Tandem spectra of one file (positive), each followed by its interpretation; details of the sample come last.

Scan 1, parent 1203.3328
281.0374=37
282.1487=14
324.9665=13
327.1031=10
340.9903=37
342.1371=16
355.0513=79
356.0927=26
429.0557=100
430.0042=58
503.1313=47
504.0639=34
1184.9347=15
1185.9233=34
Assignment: Likely siloxane background ion. A better scan would help confirm this. It comes off at 1546 s.

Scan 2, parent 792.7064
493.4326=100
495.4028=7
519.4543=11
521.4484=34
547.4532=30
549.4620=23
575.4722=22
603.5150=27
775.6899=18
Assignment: Ion formula C49H94NO6+; adduct and structure open. It comes off at 1591 s.

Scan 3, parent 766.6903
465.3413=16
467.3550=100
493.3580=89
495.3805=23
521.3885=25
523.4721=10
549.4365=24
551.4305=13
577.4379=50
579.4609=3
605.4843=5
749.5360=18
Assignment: Ion formula probably C47H92NO6+. Much of the strong signal is not assigned to this ion. It comes off at 1599 s.

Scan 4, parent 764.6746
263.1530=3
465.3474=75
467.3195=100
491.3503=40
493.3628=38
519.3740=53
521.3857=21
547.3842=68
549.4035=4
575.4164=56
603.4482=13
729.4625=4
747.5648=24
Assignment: Ion formula C47H90NO6+; adduct and structure open. A better scan would help confirm this. Much of the strong signal is not assigned to this ion. It comes off at 1556 s.

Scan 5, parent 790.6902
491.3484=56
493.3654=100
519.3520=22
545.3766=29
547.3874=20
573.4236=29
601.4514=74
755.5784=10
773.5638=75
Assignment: Ion formula C49H92NO6+; adduct and structure open. A better scan would help confirm this. Much of the strong signal is not assigned to this ion. It comes off at 1559 s.

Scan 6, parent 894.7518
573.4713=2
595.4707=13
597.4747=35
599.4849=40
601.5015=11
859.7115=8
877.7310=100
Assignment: Ion formula C57H100NO6+; adduct and structure open. It comes off at 1587 s.

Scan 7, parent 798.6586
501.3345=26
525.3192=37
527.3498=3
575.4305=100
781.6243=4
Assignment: Ion formula probably C50H88NO6+. It comes off at 1526 s.
Assigned peaks: 575.4305: C35H59O6+

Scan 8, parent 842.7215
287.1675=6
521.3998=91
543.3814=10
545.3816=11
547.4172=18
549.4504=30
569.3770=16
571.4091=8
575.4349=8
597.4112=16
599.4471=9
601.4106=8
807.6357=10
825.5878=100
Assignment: Ion formula probably C53H96NO6+. Much of the strong signal is not assigned to this ion. It comes off at 1587 s.

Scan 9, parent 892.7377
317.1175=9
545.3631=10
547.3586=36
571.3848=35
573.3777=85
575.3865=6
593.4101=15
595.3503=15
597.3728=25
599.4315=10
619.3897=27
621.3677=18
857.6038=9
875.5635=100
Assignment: Ion formula probably C57H98NO6+. Much of the strong signal is not assigned to this ion. It comes off at 1573 s.

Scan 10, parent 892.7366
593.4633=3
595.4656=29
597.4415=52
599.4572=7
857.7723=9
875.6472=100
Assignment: Ion formula probably C57H98NO6+. Much of the strong signal is not assigned to this ion. It comes off at 1554 s.

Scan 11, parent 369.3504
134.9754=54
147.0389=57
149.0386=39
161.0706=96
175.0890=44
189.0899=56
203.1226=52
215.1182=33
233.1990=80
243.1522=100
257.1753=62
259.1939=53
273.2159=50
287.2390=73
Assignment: Ion formula C27H45+; adduct and structure open. A better scan would help confirm this. Much of the strong signal is not assigned to this ion. It comes off at 1522 s.

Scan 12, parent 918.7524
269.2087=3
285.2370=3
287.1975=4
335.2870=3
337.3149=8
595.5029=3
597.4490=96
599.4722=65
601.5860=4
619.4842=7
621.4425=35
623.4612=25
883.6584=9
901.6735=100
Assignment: Ion formula probably C59H100NO6+. It comes off at 1572 s.

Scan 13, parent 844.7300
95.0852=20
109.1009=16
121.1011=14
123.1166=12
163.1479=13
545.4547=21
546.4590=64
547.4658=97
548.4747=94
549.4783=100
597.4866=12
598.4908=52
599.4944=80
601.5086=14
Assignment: Ion formula probably C53H96NO6+. The selected precursor is its M+2 isotope peak. It comes off at 1579 s.

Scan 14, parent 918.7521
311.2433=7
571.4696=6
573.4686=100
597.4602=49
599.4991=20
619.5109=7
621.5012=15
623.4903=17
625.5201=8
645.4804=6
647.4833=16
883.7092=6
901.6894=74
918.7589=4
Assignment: Ion formula C59H100NO6+; adduct and structure open. It comes off at 1582 s.

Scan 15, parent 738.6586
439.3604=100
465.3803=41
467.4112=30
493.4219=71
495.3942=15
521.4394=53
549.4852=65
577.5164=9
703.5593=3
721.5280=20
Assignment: Ion formula C45H88NO6+; adduct and structure open. It comes off at 1553 s.

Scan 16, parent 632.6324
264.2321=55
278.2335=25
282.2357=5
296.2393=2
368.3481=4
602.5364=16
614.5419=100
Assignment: Ion formula C42H82NO2+; adduct and structure open. A better scan would help confirm this. Much of the strong signal is not assigned to this ion. It comes off at 1510 s.

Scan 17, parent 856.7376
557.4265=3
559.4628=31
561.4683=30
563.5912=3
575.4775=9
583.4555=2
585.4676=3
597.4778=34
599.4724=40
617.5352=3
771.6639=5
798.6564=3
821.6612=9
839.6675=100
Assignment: Ion formula probably C54H98NO6+. Much of the strong signal is not assigned to this ion. It comes off at 1593 s.

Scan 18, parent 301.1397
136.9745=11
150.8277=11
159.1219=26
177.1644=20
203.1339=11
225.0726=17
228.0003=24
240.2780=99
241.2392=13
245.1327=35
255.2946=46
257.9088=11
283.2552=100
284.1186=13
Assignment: Ion formula probably C16H22NaO4+. A better scan would help confirm this. It comes off at 1567 s.

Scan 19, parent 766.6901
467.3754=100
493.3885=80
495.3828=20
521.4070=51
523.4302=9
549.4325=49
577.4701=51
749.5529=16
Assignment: Ion formula probably C47H92NO6+. Much of the strong signal is not assigned to this ion. It comes off at 1590 s.

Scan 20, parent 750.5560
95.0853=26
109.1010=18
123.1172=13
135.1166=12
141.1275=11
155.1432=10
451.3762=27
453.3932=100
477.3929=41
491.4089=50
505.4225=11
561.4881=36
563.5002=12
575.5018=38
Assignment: Low-mass fragments fit 155.1432 C10H19O+, 141.1275 C9H17O+, 135.1166 C10H15+, 123.1172 C9H15+, 109.1010 C8H13+, 95.0853 C7H11+. It comes off at 1542 s.

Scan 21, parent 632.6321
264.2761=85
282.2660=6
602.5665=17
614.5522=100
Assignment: Ion formula probably C42H82NO2+. A better scan would help confirm this. Much of the strong signal is not assigned to this ion. It comes off at 1517 s.

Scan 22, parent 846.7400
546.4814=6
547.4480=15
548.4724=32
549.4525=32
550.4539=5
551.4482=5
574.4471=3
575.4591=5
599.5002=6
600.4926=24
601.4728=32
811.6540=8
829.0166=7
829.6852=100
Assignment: Ion formula probably C53H98NO6+. The selected precursor is its M+2 isotope peak. It comes off at 1601 s.

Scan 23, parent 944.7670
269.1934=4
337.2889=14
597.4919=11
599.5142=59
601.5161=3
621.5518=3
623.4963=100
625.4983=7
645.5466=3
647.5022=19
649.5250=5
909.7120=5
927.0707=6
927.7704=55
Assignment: Ion formula C61H102NO6+; adduct and structure open. It comes off at 1585 s.

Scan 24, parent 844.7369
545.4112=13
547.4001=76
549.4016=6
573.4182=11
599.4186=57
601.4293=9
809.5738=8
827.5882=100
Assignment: Ion formula probably C53H98NO6+. Much of the strong signal is not assigned to this ion. It comes off at 1598 s.

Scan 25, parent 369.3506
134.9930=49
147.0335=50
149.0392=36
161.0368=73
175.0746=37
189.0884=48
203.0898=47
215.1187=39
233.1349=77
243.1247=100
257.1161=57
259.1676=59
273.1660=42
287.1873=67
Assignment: Ion formula C27H45+; adduct and structure open. A better scan would help confirm this. Much of the strong signal is not assigned to this ion. It comes off at 1512 s.

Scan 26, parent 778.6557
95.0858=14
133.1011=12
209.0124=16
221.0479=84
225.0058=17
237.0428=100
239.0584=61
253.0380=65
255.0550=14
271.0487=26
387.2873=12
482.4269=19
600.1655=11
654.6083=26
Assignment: Low-mass fragments fit 133.1011 C10H13+, 95.0858 C7H11+. It comes off at 1549 s.

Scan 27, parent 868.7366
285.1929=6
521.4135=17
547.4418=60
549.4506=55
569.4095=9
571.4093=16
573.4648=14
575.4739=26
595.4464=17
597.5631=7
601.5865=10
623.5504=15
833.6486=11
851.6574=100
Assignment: Ion formula probably C55H98NO6+. Much of the strong signal is not assigned to this ion. It comes off at 1597 s.

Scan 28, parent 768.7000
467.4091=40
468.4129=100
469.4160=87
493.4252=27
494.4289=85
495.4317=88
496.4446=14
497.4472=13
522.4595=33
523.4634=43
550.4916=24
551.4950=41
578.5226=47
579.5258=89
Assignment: Ion formula probably C47H92NO6+. The selected precursor is its M+2 isotope peak. It comes off at 1593 s.

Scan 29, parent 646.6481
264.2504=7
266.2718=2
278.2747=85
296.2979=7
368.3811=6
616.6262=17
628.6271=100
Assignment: Ion formula probably C43H84NO2+. A better scan would help confirm this. Much of the strong signal is not assigned to this ion. It comes off at 1528 s.

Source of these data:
Sample origin: Homo sapiens
MS platform: LTQ Velos ETD
Preparation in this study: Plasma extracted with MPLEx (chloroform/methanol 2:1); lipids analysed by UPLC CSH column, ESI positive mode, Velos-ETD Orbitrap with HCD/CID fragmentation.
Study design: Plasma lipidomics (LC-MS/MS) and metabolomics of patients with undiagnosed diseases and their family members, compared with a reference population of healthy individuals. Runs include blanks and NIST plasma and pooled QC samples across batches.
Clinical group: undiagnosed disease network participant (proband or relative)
Method: LC-MS/MS lipidomics, positive mode
Material: blood plasma
Project: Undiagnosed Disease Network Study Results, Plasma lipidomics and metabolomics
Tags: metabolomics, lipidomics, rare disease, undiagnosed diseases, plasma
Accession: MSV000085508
